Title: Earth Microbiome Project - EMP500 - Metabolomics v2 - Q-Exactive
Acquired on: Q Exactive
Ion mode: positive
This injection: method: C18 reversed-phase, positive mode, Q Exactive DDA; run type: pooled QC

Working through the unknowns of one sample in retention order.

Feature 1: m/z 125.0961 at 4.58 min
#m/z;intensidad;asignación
55.018;11;C3H3O+ loss of C5H10
55.055;72;C4H7+ loss of C4H6O
56.965;8;
67.055;9;C5H7+ loss of C3H6O
69.034;5;C4H5O+ loss of C4H8
69.070;17;C5H9+ loss of C3H4O
79.054;16;C6H7+ loss of C2H6O
81.014;3;
81.070;27;C6H9+ loss of C2H4O
83.049;9;C5H7O+ loss of C3H6
83.086;7;C6H11+ loss of C2H2O
84.960;100;
97.101;27;C7H13+ loss of CO
102.022;3;
102.970;28;
107.085;18;C8H11+ loss of H2O
120.981;9;
125.096;99;C8H13O+ (precursor)
Likely formula C8H12O ([M+H]+, ion C8H13O+).

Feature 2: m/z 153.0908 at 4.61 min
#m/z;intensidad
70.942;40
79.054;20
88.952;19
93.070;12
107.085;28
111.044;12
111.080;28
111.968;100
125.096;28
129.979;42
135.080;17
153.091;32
Best ion formula, uncertain: C9H13O2+.

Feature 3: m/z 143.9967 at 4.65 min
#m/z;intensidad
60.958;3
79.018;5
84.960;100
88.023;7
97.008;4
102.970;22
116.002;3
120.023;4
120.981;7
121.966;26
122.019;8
Likely inorganic or metal-containing ion.

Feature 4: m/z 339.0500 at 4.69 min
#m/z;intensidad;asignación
164.031;7;
285.039;100;C15H9O6+ loss of C3H2O
303.050;22;
339.049;17;C18H11O7+ (precursor)
Best ion formula, uncertain: C18H11O7+. This scan alone may not settle the call.

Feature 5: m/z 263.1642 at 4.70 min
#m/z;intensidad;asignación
64.978;11;
81.070;11;C6H9+
93.070;9;C7H9+
119.086;8;C9H11+
123.079;6;
135.080;10;C9H11O+
147.080;10;C10H11O+
159.151;8;
161.097;9;C11H13O+
181.896;6;
195.122;6;
263.164;100;C16H23O3+ (precursor)
Composition C16H23O3+; not identified further.
Ranked candidates for C16H22O3 [M+H]+: Acutifolane A, C=CC1=CC(=O)C2(C(=O)OC)C(C)CCC2(C)C1C 22%; Methyl pechueloate, C=C(C(=O)OC)C1CCC(C)C2CC(=O)C(C)=C2C1 18%; C=C(C)C1CC2=CC(=O)CCC2(C)C(OC(C)=O)C1 9%; something else 51%

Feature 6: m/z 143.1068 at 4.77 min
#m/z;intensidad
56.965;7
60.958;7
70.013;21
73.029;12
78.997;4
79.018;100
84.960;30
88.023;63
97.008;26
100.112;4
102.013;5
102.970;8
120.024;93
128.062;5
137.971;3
Composition C8H15O2+; not identified further. This scan alone may not settle the call. Some main peaks are unassigned, so the spectrum may be mixed.

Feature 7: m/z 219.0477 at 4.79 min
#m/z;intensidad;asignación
53.039;25;C4H5+
77.039;10;C6H5+ phenyl
93.070;6;
95.049;100;C6H7O+
105.045;26;
107.900;4;
119.086;5;C9H11+ loss of C3O2S
125.146;4;
135.080;5;
141.000;92;C6H5O2S+ from *S(=O)(=O)c1ccccc1
173.133;8;
201.127;6;
201.162;6;
219.047;65;C12H11O2S+ (precursor)
Likely Diphenylsulfone, O=S(=O)(c1ccccc1)c1ccccc1 (C12H10O2S, [M+H]+).
Ranked candidates for C12H10O2S [M+H]+: Diphenylsulfone, O=S(=O)(c1ccccc1)c1ccccc1 89%; something else 11%

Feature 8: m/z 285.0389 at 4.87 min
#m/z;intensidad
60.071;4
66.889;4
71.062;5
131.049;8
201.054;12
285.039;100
Composition C15H9O6+; not identified further.

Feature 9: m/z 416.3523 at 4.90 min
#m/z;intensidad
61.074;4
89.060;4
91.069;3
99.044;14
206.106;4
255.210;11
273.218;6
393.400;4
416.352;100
Composition C27H46NO2+; not identified further.

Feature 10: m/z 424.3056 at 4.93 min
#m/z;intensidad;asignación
335.236;13;C24H31O+ loss of H11NO4
353.247;33;C24H33O2+ loss of H9NO3
371.258;100;C24H35O3+ loss of 2 H2O + NH3
389.270;5;
424.303;4;C24H42NO5+ (precursor)
[M+NH4]+ of C24H38O5; best candidate, uncertain: 3-Dehydrocholic acid, CC(CCC(=O)O)C1CCC2C3C(O)CC4CC(=O)CCC4(C)C3CC(O)C12C. Class: Steroids and steroid derivatives.
Ranked candidates for C24H38O5 [M+NH4]+: 3-Dehydrocholic acid, CC(CCC(=O)O)C1CCC2C3C(O)CC4CC(=O)CCC4(C)C3CC(O)C12C 68%; something else 32%

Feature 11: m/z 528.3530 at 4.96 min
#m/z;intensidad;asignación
70.885;5;
106.142;6;
128.090;6;
236.149;100;C10H22NO5+
294.997;7;
296.127;6;
448.796;6;
510.341;21;C28H48NO7+ loss of H2O
528.352;20;C28H50NO8+ (precursor)
A weak lead: LDGTS 18:3;O2, C28H49NO8, [M+H]+. This scan alone may not settle the call.

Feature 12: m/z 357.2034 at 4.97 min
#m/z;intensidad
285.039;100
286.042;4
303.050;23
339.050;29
Best ion formula, uncertain: C20H30NaO4+. This scan alone may not settle the call. Some main peaks are unassigned, so the spectrum may be mixed.

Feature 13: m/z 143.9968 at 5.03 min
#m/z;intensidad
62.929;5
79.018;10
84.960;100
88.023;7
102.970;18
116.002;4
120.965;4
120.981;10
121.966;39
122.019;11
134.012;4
Likely inorganic or metal-containing ion.

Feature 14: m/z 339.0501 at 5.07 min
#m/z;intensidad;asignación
285.039;100;C15H9O6+ loss of C3H2O
303.050;26;
339.050;19;C18H11O7+ (precursor)
Best ion formula, uncertain: C18H11O7+.

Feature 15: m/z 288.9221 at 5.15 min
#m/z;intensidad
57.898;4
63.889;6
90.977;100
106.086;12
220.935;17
Likely inorganic or metal-containing ion.

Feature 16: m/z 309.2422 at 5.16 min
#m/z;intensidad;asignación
91.054;17;C7H7+
95.086;17;C7H11+
105.070;31;C8H9+
107.049;80;C7H7O+
119.086;16;C9H11+
131.049;28;C9H7O+
133.065;71;C9H9O+
137.060;78;C8H9O2+
147.044;46;
147.081;28;C10H11O+
161.060;45;
162.068;100;
163.075;22;C10H11O2+
185.096;34;
187.075;19;
229.085;27;
235.075;67;
249.127;23;
255.103;23;
267.101;28;
277.122;37;
291.197;16;
Best ion formula, uncertain: C19H33O3+.

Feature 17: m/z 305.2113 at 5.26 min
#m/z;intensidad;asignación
57.034;22;C3H5O+
67.055;21;C5H7+
79.054;26;C6H7+
81.070;26;C6H9+
91.054;27;C7H7+
93.070;35;C7H9+
95.085;27;C7H11+
105.070;35;C8H9+
107.085;24;C8H11+
119.086;38;C9H11+
121.101;25;C9H13+
129.055;67;C6H9O3+
131.086;17;C10H11+
133.101;51;C10H13+
147.081;20;C10H11O+
147.117;67;C11H15+
171.117;22;C13H15+
187.148;18;C14H19+
189.163;77;C14H21+
213.164;67;C16H21+ loss of C3H8O3
231.175;40;C16H23O+ loss of C3H6O2
305.211;100;C19H29O3+ (precursor)
A weak lead: MG 16:4, C19H30O4, [M+H-H2O]+.

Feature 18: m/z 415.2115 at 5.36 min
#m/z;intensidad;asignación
66.020;4;
81.070;4;
93.070;3;
96.058;3;
97.101;4;C7H13+
101.060;4;
105.070;3;
107.085;5;C8H11+
119.086;100;C9H11+
133.101;4;C10H13+
145.102;6;C11H13+
147.117;3;
238.128;4;
257.226;15;
397.308;13;
Likely formula C24H30O6 ([M+H]+, ion C24H31O6+).

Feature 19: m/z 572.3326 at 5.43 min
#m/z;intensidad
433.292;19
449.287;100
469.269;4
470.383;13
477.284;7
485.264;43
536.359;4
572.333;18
Tentative formulas, best first: C31H46N3O7+ (score 0.19, explains 76%). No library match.

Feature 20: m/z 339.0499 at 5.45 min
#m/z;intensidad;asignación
97.069;3;
285.039;100;C15H9O6+ loss of C3H2O
285.071;5;
303.050;26;
339.049;22;C18H11O7+ (precursor)
Best ion formula, uncertain: C18H11O7+.
Ranked candidates for C18H14O9 [M+H-2H2O]+: Protocetraric acid, Cc1cc(O)c(C=O)c2c1C(=O)Oc1c(CO)c(O)c(C(=O)O)c(C)c1O2 13%; something else 87%

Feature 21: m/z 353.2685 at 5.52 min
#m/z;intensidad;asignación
67.055;59;C5H7+
79.054;21;C6H7+
81.070;98;C6H9+
93.070;47;C7H9+
95.085;78;C7H11+
107.085;39;C8H11+
109.101;59;C8H13+
119.086;16;C9H11+
121.101;40;C9H13+
123.117;33;C9H15+
131.085;25;C10H11+
133.101;18;C10H13+
135.117;45;C10H15+
145.101;21;C11H13+
147.117;16;C11H15+
149.133;36;C11H17+
159.117;24;C12H15+
163.148;22;C12H19+
173.132;28;C13H17+
187.148;16;C14H19+
243.211;22;C18H27+
261.221;100;C18H29O+ loss of C3H8O3
A weak lead: MG 18:3, C21H36O4, [M+H]+.

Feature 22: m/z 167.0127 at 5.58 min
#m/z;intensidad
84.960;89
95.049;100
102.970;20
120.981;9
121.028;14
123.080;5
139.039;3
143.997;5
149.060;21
Likely inorganic or metal-containing ion.
